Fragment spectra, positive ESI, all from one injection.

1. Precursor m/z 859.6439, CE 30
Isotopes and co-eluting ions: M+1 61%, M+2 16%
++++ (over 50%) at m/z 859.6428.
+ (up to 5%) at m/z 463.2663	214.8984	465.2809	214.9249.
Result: Likely CCC=CCC=CCC=CCCCCCCCC(=O)OCC1OC(OC2CCC3(C)C(=CCC4C3CCC3(C)C(C(C)CCC(CC)C(C)C)CCC43)C2)C(O)C(O)C1O or a close isomer (C53H88O7, [M+Na]+). Likely class: Steroids and steroid derivatives. This ion alone may not settle the call. Estimated probability 0.86. Elutes at 7.4 min.
Fragment ions: 859.6428 precursor; 463.2663 C24H40NaO7+

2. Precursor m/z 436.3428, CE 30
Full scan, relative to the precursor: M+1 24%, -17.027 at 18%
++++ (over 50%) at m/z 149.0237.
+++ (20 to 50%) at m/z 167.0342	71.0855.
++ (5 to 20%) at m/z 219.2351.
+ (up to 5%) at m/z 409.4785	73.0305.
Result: Likely formula C26H42O4 ([M+NH4]+, ion C26H46NO4+). Likely class: Benzene and substituted derivatives. Estimated probability 0.93. Elutes at 7.6 min.
Ranked candidates for C26H42O4 [M+NH4]+: Dinonyl phthalate, CCCCCCCCCOC(=O)c1ccccc1C(=O)OCCCCCCCCC (0.11); Octyl decyl phthalate, CCCCCCCCCCOC(=O)c1ccccc1C(=O)OCCCCCCCC (0.05); 1-O-heptyl 2-O-undecyl benzene-1,2-dicarboxylate, CCCCCCCCCCCOC(=O)c1ccccc1C(=O)OCCCCCCC (0.04); bis(2-ethylheptyl) benzene-1,2-dicarboxylate, CCCCCC(CC)COC(=O)c1ccccc1C(=O)OCC(CC)CCCCC (0.03); none of these (0.77)
Fragment ions: 167.0342 C8H7O4+; 149.0237 C8H5O3+; 71.0855 C5H11+

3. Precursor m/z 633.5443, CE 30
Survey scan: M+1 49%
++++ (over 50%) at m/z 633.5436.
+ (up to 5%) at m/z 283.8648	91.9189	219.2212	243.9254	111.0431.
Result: Reads as inorganic or metal-containing ion. Estimated probability 0.65. Elutes at 7.8 min.

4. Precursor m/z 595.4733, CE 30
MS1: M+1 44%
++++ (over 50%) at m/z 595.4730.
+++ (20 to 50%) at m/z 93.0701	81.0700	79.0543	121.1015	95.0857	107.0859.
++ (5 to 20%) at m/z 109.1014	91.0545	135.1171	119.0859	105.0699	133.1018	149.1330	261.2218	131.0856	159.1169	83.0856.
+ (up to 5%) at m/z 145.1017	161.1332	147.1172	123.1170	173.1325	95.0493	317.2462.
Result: Ion formula probably C39H63O4+. Elutes at 7.9 min.
Fragment ions: 595.4730 precursor; 261.2218 C18H29O+; 173.1325 C13H17+; 161.1332 C12H17+; 159.1169 C12H15+; 149.1330 C11H17+; 147.1172 C11H15+; 145.1017 C11H13+; 135.1171 C10H15+; 133.1018 C10H13+; 131.0856 C10H11+; 123.1170 C9H15+; 121.1015 C9H13+; 119.0859 C9H11+; 109.1014 C8H13+; 107.0859 C8H11+; 105.0699 C8H9+; 95.0857 C7H11+; 95.0493 C6H7O+; 93.0701 C7H9+; 91.0545 C7H7+; 83.0856 C6H11+; 81.0700 C6H9+; 79.0543 C6H7+

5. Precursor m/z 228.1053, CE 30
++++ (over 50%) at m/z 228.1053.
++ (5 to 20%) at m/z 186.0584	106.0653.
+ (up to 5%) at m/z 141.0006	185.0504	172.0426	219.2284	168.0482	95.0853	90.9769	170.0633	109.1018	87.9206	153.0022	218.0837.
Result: Losses from the precursor: C3H6 to 186.0584. Tentative formulas, best first: C11H18NO2S+, score 0.80. The first would be C11H17NO2S as [M+H]+. If C11H18NO2S+: fragment formulas: 186.0584 C8H12NO2S+, 172.0426 C7H10NO2S+, 170.0633 C8H12NOS+, 168.0482 C8H10NOS+, 141.0006 C6H5O2S+, 109.1018 C8H13+, 106.0653 C7H8N+, 95.0853 C7H11+. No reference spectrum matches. Elutes at 8.0 min.

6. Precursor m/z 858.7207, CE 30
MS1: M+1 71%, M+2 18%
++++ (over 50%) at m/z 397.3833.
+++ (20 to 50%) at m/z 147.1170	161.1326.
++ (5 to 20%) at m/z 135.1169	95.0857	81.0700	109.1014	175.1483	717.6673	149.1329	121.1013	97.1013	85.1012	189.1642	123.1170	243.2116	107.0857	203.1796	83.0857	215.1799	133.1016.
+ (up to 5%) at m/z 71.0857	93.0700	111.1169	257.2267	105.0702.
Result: Likely formula C53H92O7 ([M+NH4]+, ion C53H96NO7+). Estimated probability 0.77. Elutes at 8.3 min.
Fragment ions: 397.3833 C29H49+; 257.2267 C19H29+; 243.2116 C18H27+; 215.1799 C16H23+; 203.1796 C15H23+; 189.1642 C14H21+; 175.1483 C13H19+; 161.1326 C12H17+; 149.1329 C11H17+; 147.1170 C11H15+; 135.1169 C10H15+; 133.1016 C10H13+; 123.1170 C9H15+; 121.1013 C9H13+; 111.1169 C8H15+; 109.1014 C8H13+; 107.0857 C8H11+; 105.0702 C8H9+; 97.1013 C7H13+; 95.0857 C7H11+; 93.0700 C7H9+; 85.1012 C6H13+; 83.0857 C6H11+; 81.0700 C6H9+; 71.0857 C5H11+

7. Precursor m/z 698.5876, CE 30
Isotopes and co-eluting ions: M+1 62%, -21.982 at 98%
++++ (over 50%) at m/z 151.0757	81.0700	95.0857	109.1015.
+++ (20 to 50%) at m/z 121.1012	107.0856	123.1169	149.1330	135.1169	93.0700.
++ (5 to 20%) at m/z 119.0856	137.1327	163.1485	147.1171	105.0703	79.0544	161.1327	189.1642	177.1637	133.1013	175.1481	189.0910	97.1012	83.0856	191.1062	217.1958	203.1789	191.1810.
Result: Ion formula probably C46H77NNaO2+. This ion alone may not settle the call. Estimated probability 0.77. Elutes at 8.4 min.
Fragment ions: 217.1958 C16H25+; 203.1789 C15H23+; 191.1062 C12H15O2+; 189.1642 C14H21+; 189.0910 C12H13O2+; 177.1637 C13H21+; 175.1481 C13H19+; 163.1485 C12H19+; 161.1327 C12H17+; 151.0757 C9H11O2+; 149.1330 C11H17+; 147.1171 C11H15+; 137.1327 C10H17+; 135.1169 C10H15+; 133.1013 C10H13+; 123.1169 C9H15+; 121.1012 C9H13+; 119.0856 C9H11+; 109.1015 C8H13+; 107.0856 C8H11+; 105.0703 C8H9+; 97.1012 C7H13+; 95.0857 C7H11+; 93.0700 C7H9+; 83.0856 C6H11+; 81.0700 C6H9+; 79.0544 C6H7+

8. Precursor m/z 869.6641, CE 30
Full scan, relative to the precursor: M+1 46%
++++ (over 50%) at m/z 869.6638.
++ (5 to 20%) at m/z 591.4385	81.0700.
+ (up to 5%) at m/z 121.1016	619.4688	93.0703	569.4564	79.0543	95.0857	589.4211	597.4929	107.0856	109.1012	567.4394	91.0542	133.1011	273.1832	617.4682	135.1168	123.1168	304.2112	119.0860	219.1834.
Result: Ion formula probably C55H90NaO6+. Elutes at 8.5 min.
Fragment ions: 869.6638 precursor; 619.4688 C39H64NaO4+; 591.4385 C37H60NaO4+; 567.4394 C35H60NaO4+; 273.1832 C16H26NaO2+; 135.1168 C10H15+; 133.1011 C10H13+; 123.1168 C9H15+; 121.1016 C9H13+; 119.0860 C9H11+; 109.1012 C8H13+; 107.0856 C8H11+; 95.0857 C7H11+; 93.0703 C7H9+; 91.0542 C7H7+; 81.0700 C6H9+; 79.0543 C6H7+

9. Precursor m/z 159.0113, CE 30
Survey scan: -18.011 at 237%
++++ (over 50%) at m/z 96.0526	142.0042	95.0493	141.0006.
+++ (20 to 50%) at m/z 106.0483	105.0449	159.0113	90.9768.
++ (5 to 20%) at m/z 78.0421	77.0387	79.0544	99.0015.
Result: Composition C6H7O3S+; not identified further. Much of the strong signal is not assigned to this ion. Elutes at 8.7 min.

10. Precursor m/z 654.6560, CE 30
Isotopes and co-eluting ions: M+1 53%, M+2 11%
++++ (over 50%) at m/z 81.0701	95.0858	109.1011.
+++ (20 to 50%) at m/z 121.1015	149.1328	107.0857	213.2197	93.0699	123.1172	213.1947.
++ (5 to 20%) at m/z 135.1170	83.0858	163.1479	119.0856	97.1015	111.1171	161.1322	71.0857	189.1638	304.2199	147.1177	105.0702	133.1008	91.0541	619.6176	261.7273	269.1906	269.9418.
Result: Ion formula probably C45H84NO+. Estimated probability 0.76. Elutes at 8.8 min.
Ranked candidates for C45H80O [M+NH4]+: CC(=CCO)CCC=C(C)CCC=C(C)CCC=C(C)CCC=C(C)CCC=C(C)CCCC(C)CCCC(C)CCCC(C)C (0.14); CCCCCCCCC=CCCCCCCCCCC(C)CCCC(C)C1CCC2C3CC=C4CC(O)CCC4(C)C3CCC12C (0.12); none of these (0.74)
Fragment ions: 619.6176 C45H79+ (H2O + NH3 lost); 189.1638 C14H21+; 163.1479 C12H19+; 161.1322 C12H17+; 149.1328 C11H17+; 147.1177 C11H15+; 135.1170 C10H15+; 133.1008 C10H13+; 123.1172 C9H15+; 121.1015 C9H13+; 119.0856 C9H11+; 111.1171 C8H15+; 109.1011 C8H13+; 107.0857 C8H11+; 105.0702 C8H9+; 97.1015 C7H13+; 95.0858 C7H11+; 93.0699 C7H9+; 91.0541 C7H7+; 83.0858 C6H11+; 81.0701 C6H9+; 71.0857 C5H11+

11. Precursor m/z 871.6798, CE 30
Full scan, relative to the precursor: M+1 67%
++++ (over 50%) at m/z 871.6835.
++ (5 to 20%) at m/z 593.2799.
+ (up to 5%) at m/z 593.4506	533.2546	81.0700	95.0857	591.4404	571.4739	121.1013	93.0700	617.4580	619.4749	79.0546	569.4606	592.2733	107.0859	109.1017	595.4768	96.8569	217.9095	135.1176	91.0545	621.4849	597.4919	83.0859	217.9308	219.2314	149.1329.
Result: Composition C55H92NaO6+; not identified further. Likely class: Glycerolipids. Estimated probability 0.97. Elutes at 8.9 min.
Fragment ions: 871.6835 precursor; 621.4849 C39H66NaO4+; 619.4749 C41H63O4+; 617.4580 C41H61O4+; 571.4739 C37H63O4+; 149.1329 C11H17+; 135.1176 C10H15+; 121.1013 C9H13+; 109.1017 C8H13+; 107.0859 C8H11+; 95.0857 C7H11+; 93.0700 C7H9+; 91.0545 C7H7+; 83.0859 C6H11+; 81.0700 C6H9+; 79.0546 C6H7+

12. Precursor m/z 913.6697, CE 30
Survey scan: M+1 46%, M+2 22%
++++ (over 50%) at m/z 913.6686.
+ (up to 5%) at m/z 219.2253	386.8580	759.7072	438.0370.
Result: Composition C57H94KO6+; not identified further. This ion alone may not settle the call. Elutes at 8.9 min.

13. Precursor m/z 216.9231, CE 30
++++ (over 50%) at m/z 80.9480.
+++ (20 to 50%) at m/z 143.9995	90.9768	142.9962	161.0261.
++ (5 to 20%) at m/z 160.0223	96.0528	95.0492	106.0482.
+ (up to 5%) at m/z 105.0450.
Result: Reads as salt cluster ion (C2O2ClF3Na3+). Estimated probability 0.97. The spectrum may be mixed. Elutes at 9.5 min.

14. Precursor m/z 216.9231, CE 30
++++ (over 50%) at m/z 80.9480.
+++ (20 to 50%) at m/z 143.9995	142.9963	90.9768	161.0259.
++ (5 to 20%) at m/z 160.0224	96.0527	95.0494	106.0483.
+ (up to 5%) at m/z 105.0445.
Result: Reads as salt cluster ion (C2O2ClF3Na3+). Estimated probability 0.97. Elutes at 10.0 min.

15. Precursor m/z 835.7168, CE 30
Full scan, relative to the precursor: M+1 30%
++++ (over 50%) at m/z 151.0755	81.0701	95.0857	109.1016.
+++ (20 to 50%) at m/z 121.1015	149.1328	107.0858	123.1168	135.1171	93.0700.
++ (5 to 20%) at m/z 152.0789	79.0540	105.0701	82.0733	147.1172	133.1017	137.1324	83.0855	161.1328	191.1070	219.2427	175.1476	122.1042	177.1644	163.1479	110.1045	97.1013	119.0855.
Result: Low-mass fragments fit 163.1479 C12H19+, 161.1328 C12H17+, 151.0755 C9H11O2+, 149.1328 C11H17+, 147.1172 C11H15+, 137.1324 C10H17+, 135.1171 C10H15+, 133.1017 C10H13+, 123.1168 C9H15+, 121.1015 C9H13+, 119.0855 C9H11+, 109.1016 C8H13+, 107.0858 C8H11+, 105.0701 C8H9+, 97.1013 C7H13+, 95.0857 C7H11+, 93.0700 C7H9+, 83.0855 C6H11+, 81.0701 C6H9+, 79.0540 C6H7+. No confident formula. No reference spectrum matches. Elutes at 10.1 min.

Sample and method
Organism or sample type: Arabidopsis thaliana
Mass spectrometer: Thermo Q Exactive HF hybrid Orbitrap
Sample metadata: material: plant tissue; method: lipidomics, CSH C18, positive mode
Study: Arabidopsis Nit1 knockout metabolomics
